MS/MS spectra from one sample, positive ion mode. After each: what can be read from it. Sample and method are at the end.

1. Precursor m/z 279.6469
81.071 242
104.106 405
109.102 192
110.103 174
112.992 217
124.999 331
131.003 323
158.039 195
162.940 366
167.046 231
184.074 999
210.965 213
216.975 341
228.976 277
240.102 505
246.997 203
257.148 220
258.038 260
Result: No annotation. Elutes at 7.0 min.

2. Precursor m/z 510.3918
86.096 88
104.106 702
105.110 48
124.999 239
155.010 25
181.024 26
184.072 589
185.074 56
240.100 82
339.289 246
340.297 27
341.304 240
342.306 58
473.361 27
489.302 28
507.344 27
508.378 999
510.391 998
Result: Composition C26H57NO6P+; not identified further. (p = 1.00). Elutes at 8.5 min.
Peak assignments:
86.096 = C5H12N+
104.106 = C5H14NO+
124.999 = C2H6O4P+
184.072 = C5H15NO4P+
341.304 = C21H41O3+
510.391 = precursor

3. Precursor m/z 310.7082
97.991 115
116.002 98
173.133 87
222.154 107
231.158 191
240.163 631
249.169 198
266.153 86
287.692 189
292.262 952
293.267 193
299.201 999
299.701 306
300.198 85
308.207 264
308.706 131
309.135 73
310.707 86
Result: Unknown. Elutes at 8.2 min.

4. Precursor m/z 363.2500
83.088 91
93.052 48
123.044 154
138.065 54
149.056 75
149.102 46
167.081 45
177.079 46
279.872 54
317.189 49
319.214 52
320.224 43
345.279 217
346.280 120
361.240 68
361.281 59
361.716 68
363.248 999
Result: Low-mass fragments fit 138.065 C6H8N3O+, 123.044 C7H7O2+. Elutes at 8.0 min.

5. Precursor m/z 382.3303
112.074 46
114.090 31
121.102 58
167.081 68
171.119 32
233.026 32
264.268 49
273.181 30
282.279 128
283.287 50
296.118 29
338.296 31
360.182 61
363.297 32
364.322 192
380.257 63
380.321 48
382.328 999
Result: Low-mass fragments fit 167.081 C8H11N2O2+. Elutes at 7.3 min.

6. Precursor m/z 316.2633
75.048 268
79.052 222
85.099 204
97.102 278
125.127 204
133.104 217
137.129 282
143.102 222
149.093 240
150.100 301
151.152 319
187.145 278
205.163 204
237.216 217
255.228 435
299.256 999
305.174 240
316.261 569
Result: Not annotated. Elutes at 8.4 min.

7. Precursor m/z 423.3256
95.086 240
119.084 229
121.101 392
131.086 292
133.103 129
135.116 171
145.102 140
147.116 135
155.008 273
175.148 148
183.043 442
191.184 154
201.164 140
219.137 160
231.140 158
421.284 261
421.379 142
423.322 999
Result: Ion formula probably C29H43O2+. May be an in-source fragment. Elutes at 8.4 min.

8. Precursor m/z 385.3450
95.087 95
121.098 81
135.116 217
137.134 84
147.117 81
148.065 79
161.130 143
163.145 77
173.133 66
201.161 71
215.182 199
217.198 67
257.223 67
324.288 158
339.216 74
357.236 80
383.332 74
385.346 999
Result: Composition C27H45O+; not identified further. Elutes at 8.2 min.

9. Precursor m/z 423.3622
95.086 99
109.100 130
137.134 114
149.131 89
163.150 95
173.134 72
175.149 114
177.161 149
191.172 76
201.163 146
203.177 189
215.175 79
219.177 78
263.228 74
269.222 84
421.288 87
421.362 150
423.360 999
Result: Ion formula probably C30H47O+. Elutes at 7.7 min.

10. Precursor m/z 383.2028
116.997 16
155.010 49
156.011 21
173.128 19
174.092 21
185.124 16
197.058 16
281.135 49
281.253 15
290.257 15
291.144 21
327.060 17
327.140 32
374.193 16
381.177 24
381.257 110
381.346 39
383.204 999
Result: Ion formula probably C18H32NaO7+. Elutes at 7.8 min.

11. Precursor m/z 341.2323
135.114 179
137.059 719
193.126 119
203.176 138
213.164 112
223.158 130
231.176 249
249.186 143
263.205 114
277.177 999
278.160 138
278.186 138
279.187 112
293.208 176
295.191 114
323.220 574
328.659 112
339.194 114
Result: Precursor loses H2O to 323.220, C2H6O to 295.191. Elutes at 7.1 min.

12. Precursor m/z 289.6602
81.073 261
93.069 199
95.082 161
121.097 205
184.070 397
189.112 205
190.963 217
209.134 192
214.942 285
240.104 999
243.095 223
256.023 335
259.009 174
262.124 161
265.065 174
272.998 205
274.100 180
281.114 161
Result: No confident match or formula. Elutes at 7.5 min.

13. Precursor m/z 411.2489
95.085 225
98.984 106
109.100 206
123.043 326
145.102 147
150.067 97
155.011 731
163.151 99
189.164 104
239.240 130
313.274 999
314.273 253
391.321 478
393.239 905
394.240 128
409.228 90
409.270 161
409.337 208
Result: Tentatively the lipid LPA 16:0 (C19H39O7P, [M+H]+). (p = 0.70). Elutes at 8.0 min.
Peak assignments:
95.085 = C7H11+
98.984 = H4O4P+
109.100 = C8H13+
123.043 = C7H7O2+
145.102 = C11H13+
189.164 = C14H21+
313.274 = C19H37O3+ (loss of H3PO4)
393.239 = C19H38O6P+ (loss of H2O)

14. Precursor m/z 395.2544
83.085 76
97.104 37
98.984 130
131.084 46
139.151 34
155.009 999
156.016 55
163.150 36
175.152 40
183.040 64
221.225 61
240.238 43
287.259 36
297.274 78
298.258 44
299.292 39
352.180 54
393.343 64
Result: Probably LPA O-16:1, C19H39O6P, as [M+H]+. (p = 0.83). Elutes at 8.3 min.
Peak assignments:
83.085 = C6H11+
98.984 = H4O4P+
131.084 = C10H11+
155.009 = C3H8O5P+
183.040 = C5H12O5P+
221.225 = C16H29+

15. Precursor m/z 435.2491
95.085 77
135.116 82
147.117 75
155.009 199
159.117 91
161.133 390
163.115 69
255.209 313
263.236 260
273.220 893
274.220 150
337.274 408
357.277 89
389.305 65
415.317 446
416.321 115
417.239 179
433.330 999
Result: Ion formula probably C21H40O7P+. This ion alone may not settle the call. Elutes at 7.6 min.

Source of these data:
Organism or sample type: Mus musculus
Instrument: maXis
Run details: material: feces; treatment: saline, Streptococcus
Title: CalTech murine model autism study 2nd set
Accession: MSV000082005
